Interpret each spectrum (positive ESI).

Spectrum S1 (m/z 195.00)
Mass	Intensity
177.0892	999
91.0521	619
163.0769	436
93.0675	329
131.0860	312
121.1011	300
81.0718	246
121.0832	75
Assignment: Unknown. RT = 354 s

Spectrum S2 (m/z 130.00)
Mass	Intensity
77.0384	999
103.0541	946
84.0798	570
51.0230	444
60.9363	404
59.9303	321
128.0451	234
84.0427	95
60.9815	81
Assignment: Likely inorganic or metal-containing ion. This scan alone may not settle the call. Estimated probability 0.78. RT = 357 s

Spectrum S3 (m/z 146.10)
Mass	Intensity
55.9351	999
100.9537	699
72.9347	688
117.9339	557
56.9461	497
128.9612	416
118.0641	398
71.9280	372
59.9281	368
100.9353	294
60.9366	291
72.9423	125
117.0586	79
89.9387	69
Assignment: Likely inorganic or metal-containing ion. Estimated probability 0.80. RT = 356 s

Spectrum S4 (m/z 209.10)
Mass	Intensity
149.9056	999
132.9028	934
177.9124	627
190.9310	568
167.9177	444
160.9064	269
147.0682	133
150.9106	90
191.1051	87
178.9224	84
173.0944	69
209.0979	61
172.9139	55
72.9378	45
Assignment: Likely inorganic or metal-containing ion. Estimated probability 0.80. RT = 354 s

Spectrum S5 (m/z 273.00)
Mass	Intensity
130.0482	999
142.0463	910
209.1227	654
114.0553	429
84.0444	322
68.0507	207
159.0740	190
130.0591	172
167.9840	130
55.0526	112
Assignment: Not annotated. RT = 352 s

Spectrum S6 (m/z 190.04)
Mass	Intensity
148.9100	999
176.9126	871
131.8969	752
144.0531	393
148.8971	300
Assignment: Likely inorganic or metal-containing ion. This scan alone may not settle the call. Estimated probability 0.78. RT = 353 s

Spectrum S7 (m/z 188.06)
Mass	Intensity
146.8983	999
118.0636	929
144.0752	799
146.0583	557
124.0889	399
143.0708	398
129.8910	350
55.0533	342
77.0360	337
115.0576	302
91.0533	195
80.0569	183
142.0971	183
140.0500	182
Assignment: Likely inorganic or metal-containing ion. This scan alone may not settle the call. Estimated probability 0.78. RT = 353 s

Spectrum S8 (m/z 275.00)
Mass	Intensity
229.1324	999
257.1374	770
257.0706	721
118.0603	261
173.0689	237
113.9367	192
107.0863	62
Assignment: Likely inorganic or metal-containing ion. This scan alone may not settle the call. Estimated probability 0.78. RT = 355 s

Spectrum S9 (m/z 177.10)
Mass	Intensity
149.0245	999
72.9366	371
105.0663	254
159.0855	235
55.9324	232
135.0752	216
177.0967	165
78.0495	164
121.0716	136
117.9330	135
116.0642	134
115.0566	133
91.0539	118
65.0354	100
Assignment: By mass alone: 105.0663 C3H9N2O2+, 91.0539 C7H7+. RT = 354 s

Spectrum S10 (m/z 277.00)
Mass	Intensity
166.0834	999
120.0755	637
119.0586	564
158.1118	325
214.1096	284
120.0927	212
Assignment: Likely inorganic or metal-containing ion. This scan alone may not settle the call. Estimated probability 0.78. RT = 357 s

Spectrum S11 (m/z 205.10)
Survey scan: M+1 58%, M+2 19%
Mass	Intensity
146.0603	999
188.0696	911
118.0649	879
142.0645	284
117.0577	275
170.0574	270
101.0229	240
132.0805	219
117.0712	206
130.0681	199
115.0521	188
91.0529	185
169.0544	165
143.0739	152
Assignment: No annotation. RT = 354 s

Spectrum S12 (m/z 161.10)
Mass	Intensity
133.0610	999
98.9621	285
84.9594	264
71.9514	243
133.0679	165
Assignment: Likely inorganic or metal-containing ion. This scan alone may not settle the call. Estimated probability 0.78. RT = 354 s

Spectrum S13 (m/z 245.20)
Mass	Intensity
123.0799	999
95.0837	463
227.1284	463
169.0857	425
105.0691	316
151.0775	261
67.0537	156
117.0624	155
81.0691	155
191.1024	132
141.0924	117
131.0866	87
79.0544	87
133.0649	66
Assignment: By mass alone: 79.0544 C6H7+. RT = 357 s

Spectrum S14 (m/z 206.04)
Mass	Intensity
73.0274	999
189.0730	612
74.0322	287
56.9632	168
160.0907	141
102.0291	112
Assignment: Likely siloxane background ion. This scan alone may not settle the call. Estimated probability 0.93. RT = 353 s

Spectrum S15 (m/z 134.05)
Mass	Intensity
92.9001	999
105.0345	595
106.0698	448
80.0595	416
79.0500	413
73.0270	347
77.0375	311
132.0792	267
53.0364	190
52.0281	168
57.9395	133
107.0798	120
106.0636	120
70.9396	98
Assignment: Likely inorganic or metal-containing ion. This scan alone may not settle the call. Estimated probability 0.78. RT = 356 s

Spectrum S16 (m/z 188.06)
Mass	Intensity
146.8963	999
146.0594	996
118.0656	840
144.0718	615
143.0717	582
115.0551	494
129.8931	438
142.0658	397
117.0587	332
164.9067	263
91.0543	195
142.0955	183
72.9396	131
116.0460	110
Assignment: Likely inorganic or metal-containing ion. This scan alone may not settle the call. Estimated probability 0.78. RT = 355 s

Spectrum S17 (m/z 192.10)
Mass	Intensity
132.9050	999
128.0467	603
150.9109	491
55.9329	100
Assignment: Likely inorganic or metal-containing ion. This scan alone may not settle the call. Estimated probability 0.78. RT = 353 s

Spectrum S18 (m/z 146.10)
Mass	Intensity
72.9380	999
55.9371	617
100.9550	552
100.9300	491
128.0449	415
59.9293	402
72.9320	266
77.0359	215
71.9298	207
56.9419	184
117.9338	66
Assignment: Likely inorganic or metal-containing ion. Estimated probability 0.80. RT = 353 s

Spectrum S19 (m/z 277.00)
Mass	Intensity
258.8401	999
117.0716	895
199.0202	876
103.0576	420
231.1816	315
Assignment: Likely inorganic or metal-containing ion. This scan alone may not settle the call. Estimated probability 0.78. RT = 354 s

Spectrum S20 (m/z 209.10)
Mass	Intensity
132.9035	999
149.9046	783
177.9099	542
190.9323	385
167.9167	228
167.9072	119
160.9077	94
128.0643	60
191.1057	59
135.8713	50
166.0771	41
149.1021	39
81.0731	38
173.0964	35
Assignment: Likely inorganic or metal-containing ion. Estimated probability 0.80. RT = 357 s

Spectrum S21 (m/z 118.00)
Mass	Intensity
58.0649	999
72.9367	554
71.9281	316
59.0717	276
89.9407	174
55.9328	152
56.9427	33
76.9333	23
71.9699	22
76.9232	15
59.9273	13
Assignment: Likely inorganic or metal-containing ion. Estimated probability 0.80. RT = 356 s

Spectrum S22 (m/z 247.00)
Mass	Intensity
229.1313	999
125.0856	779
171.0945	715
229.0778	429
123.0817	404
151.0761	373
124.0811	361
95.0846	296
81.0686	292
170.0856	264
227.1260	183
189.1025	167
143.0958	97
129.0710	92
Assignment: Likely inorganic or metal-containing ion. This scan alone may not settle the call. Estimated probability 0.78. RT = 355 s

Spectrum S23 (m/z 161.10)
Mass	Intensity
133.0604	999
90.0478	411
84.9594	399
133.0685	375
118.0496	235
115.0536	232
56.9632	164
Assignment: Likely inorganic or metal-containing ion. This scan alone may not settle the call. Estimated probability 0.78. RT = 356 s

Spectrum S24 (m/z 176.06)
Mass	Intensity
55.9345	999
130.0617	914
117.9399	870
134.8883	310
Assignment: Likely inorganic or metal-containing ion. This scan alone may not settle the call. Estimated probability 0.78. RT = 355 s

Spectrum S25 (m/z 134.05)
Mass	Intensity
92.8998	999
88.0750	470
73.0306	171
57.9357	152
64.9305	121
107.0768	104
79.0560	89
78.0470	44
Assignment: Likely inorganic or metal-containing ion. This scan alone may not settle the call. Estimated probability 0.78. RT = 353 s

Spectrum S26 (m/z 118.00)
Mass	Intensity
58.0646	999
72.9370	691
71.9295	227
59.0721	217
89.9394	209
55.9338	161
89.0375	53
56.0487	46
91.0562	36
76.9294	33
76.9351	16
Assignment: Likely inorganic or metal-containing ion. Estimated probability 0.80. RT = 354 s

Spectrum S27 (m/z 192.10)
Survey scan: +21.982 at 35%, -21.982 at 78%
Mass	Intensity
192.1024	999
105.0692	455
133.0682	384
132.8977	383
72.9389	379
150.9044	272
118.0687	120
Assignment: Likely inorganic or metal-containing ion. This scan alone may not settle the call. Estimated probability 0.78. RT = 356 s

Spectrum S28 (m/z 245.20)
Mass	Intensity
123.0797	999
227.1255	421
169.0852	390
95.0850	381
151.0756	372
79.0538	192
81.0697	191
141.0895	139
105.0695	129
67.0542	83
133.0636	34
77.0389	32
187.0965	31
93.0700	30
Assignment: By mass alone: 105.0695 C8H9+, 81.0697 C6H9+, 79.0538 C6H7+, 67.0542 C5H7+. RT = 354 s

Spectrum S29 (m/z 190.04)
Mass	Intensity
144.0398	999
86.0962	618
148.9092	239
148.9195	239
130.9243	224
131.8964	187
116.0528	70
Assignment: Likely inorganic or metal-containing ion. This scan alone may not settle the call. Estimated probability 0.78. RT = 355 s

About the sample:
Organism or sample type: Mus musculus
Acquired on: ABI Sciex 5600 TripleTOF
Treatment: none (chow diet)
Genotype: wild type
Material: serum
Sample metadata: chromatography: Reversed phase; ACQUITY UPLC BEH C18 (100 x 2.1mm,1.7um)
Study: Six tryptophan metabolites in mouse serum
